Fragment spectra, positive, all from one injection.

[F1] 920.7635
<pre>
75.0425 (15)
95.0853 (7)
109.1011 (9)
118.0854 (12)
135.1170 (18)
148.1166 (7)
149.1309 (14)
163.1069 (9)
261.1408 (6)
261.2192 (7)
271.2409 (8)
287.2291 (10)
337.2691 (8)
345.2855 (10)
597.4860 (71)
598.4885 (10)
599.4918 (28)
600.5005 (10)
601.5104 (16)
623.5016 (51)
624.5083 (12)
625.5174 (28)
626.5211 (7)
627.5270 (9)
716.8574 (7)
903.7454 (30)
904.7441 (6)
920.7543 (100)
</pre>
Low-mass fragments fit 163.1069 C6H15N2O3+, 135.1170 C10H15+, 118.0854 C5H12NO2+, 109.1011 C8H13+, 95.0853 C7H11+. No formula scored well. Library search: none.

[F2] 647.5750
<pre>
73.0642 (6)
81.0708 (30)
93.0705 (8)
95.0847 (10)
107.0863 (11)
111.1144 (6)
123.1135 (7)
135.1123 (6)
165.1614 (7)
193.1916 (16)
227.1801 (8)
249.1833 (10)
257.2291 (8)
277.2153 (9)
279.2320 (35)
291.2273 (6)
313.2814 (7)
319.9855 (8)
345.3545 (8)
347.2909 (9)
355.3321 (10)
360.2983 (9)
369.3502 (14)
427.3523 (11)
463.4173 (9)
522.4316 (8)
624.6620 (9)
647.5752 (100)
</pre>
Tentative composition C45H75O2+.

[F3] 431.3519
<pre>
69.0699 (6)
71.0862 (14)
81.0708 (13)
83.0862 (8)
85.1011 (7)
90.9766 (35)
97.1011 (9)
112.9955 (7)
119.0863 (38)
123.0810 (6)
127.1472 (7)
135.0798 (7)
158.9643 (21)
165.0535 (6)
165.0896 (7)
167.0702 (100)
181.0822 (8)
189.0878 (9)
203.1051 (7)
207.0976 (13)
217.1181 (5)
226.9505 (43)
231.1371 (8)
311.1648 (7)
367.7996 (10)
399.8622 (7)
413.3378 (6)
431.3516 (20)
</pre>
Tentative composition C28H47O3+. This spectrum alone may not be enough to confirm it.

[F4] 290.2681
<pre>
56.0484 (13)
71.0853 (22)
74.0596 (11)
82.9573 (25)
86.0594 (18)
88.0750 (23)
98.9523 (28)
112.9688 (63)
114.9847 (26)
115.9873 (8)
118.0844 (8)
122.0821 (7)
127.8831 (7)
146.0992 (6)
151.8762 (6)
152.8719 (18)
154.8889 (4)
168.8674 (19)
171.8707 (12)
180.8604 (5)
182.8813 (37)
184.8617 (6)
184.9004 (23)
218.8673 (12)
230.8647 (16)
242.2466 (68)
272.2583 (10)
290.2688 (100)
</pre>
Tentative composition C16H36NO3+. Some main peaks are unassigned, so the spectrum may be mixed.

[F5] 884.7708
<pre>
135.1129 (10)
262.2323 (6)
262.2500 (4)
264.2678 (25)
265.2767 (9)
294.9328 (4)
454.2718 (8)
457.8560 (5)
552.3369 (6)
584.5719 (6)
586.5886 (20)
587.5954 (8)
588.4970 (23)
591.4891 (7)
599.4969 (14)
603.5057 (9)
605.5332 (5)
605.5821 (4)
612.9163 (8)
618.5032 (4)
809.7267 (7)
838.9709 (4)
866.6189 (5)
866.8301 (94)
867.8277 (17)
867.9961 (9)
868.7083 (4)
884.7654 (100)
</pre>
Tentative composition C56H102NO6+.

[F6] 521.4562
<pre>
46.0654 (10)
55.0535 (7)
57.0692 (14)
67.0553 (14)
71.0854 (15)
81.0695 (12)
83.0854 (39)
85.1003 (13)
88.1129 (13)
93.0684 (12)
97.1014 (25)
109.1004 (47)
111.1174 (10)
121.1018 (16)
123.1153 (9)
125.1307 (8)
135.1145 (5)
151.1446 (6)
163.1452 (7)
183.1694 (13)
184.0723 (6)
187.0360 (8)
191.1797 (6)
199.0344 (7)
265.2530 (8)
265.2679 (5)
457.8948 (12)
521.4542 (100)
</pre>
Tentative composition C33H61O4+.
Peaks: 55.0535 C4H7+; 57.0692 C4H9+; 71.0854 C5H11+; 81.0695 C6H9+; 83.0854 C6H11+; 85.1003 C6H13+; 97.1014 C7H13+; 109.1004 C8H13+; 111.1174 C8H15+; 121.1018 C9H13+; 184.0723 C9H12O4+•; 191.1797 C14H23+; 265.2530 C18H33O+; 521.4542 precursor

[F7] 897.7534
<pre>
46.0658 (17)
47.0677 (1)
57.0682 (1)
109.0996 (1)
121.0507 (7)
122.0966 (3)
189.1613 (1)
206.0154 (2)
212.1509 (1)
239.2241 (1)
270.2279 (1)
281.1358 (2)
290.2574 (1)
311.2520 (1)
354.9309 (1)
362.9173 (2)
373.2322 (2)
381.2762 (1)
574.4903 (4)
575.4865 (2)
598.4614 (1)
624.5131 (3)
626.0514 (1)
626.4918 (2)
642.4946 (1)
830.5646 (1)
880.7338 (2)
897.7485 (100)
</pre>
Low-mass fragments fit 122.0966 C8H12N+, 121.0507 C5H5N4+. No formula scored well. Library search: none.

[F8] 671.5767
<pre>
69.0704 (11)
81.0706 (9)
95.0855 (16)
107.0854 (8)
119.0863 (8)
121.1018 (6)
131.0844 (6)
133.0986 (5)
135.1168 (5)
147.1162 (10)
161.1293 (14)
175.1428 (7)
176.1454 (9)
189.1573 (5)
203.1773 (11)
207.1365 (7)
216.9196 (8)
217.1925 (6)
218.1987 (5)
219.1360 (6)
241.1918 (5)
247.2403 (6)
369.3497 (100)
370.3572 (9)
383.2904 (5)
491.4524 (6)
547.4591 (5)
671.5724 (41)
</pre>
Tentatively the lipid CE 20:5 (C47H74O2, [M+H]+).
Peaks: 69.0704 C5H9+; 81.0706 C6H9+; 95.0855 C7H11+; 107.0854 C8H11+; 119.0863 C9H11+; 121.1018 C9H13+; 131.0844 C10H11+; 135.1168 C10H15+; 147.1162 C11H15+; 207.1365 C13H19O2+; 369.3497 C27H45+; 671.5724 precursor

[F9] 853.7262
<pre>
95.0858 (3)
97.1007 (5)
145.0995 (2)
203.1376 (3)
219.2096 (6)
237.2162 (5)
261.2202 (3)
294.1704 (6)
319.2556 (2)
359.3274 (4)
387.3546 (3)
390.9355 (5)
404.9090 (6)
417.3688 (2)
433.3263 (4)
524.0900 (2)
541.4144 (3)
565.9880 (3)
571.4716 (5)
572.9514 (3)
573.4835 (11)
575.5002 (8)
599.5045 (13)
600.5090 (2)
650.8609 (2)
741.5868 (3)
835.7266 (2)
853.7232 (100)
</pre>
C55H97O6+; most likely C55H96O6 as [M+H]+. No structure assigned.

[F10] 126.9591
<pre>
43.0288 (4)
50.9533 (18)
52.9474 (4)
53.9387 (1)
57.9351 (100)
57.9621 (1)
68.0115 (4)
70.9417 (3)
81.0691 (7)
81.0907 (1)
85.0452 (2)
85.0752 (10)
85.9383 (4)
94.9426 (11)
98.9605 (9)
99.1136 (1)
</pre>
Likely inorganic or metal-containing ion.

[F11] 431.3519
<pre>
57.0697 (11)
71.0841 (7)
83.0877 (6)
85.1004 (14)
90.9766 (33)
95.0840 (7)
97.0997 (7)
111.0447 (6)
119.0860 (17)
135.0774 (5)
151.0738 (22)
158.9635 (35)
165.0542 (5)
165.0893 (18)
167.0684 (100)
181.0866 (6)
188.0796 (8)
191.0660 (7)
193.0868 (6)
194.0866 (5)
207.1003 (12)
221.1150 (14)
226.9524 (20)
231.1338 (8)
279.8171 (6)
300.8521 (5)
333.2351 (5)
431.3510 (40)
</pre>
Low-mass fragments fit 85.1004 C6H13+, 57.0697 C4H9+. No formula scored well. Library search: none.

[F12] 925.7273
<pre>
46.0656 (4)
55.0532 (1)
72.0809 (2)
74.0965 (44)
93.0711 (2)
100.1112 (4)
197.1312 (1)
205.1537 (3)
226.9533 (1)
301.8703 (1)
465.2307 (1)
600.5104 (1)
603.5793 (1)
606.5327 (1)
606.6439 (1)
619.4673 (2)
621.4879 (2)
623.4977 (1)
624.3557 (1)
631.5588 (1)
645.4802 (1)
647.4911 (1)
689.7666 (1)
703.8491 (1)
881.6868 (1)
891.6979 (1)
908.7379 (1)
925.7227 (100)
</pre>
Low-mass fragments fit 74.0965 C4H12N+, 46.0656 C2H8N+. No formula scored well. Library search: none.

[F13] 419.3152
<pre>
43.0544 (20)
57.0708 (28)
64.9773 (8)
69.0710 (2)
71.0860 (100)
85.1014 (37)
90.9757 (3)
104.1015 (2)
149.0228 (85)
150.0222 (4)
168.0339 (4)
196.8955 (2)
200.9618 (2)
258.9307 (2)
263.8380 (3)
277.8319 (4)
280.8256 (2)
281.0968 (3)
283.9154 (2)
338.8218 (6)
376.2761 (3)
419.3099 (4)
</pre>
Tentative composition C26H43O4+. This spectrum alone may not be enough to confirm it.
Peaks: 43.0544 C3H7+; 71.0860 C5H11+; 85.1014 C6H13+; 149.0228 C8H5O3+; 419.3099 precursor

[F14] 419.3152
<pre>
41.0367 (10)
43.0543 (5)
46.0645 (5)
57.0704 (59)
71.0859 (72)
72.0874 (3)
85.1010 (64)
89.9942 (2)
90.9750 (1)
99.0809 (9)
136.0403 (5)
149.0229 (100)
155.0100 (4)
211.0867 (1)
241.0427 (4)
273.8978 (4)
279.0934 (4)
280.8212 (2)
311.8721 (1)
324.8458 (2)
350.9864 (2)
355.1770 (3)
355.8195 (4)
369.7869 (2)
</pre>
Formula candidates: C26H43O4+ (score 0.64, explains 45%). Top candidate: [M+H]+ of C26H42O4. Assuming C26H43O4+: fragments: 149.0229 C8H5O3+, 99.0809 C6H11O+, 85.1010 C6H13+, 71.0859 C5H11+, 57.0704 C4H9+, 43.0543 C3H7+. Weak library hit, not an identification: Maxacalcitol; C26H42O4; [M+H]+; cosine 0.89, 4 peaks.

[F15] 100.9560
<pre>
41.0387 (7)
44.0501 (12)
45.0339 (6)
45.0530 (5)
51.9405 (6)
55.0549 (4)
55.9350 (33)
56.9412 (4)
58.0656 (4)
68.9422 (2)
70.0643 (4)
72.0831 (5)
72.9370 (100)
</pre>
Likely inorganic or metal-containing ion.

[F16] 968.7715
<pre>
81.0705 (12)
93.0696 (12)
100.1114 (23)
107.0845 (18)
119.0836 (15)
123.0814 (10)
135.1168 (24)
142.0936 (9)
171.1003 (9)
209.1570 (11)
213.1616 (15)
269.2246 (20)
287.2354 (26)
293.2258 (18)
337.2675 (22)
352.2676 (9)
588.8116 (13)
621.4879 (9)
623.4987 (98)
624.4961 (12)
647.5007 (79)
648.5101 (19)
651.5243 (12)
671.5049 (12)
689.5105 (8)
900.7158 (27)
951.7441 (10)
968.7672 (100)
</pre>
Tentative composition C63H102NO6+. Class: Glycerolipids.
Peaks: 81.0705 C6H9+; 93.0696 C7H9+; 107.0845 C8H11+; 135.1168 C10H15+; 171.1003 C9H15O3+; 287.2354 C20H31O+; 293.2258 C22H29+; 352.2676 C17H38NO6+; 621.4879 C41H65O4+; 624.4961 C40H66NO4+; 647.5007 C43H67O4+; 689.5105 C45H69O5+; 900.7158 C59H96O6+•; 951.7441 C63H99O6+ loss of NH3; 968.7672 precursor

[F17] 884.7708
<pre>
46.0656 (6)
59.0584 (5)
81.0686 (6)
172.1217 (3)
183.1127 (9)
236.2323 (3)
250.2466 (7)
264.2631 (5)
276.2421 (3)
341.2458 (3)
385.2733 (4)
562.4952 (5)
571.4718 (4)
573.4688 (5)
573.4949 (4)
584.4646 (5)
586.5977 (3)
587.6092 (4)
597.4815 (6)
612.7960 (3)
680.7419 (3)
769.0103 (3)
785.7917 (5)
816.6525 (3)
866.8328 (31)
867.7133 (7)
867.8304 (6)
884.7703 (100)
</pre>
Tentative composition C56H102NO6+.

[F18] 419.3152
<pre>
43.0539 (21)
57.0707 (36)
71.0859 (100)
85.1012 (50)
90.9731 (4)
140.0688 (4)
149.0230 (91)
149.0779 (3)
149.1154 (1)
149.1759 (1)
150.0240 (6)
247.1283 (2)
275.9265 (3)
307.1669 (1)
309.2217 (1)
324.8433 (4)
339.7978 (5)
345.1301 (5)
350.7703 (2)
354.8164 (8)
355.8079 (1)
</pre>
Tentative composition C26H43O4+. This spectrum alone may not be enough to confirm it.
Peaks: 43.0539 C3H7+; 57.0707 C4H9+; 71.0859 C5H11+; 85.1012 C6H13+; 149.0230 C8H5O3+

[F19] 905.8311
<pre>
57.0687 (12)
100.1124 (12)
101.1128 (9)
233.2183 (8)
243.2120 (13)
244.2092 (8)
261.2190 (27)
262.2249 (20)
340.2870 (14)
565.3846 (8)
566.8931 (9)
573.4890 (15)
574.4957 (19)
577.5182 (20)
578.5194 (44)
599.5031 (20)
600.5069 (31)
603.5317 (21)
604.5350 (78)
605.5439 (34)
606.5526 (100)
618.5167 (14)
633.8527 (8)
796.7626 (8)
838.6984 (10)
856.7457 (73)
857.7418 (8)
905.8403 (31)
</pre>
The ion is C57H110NO6+. What was isolated is the M+1 isotope of that ion.

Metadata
Source: Homo sapiens
MS platform: 6545 Q-TOF LC/MS
Title: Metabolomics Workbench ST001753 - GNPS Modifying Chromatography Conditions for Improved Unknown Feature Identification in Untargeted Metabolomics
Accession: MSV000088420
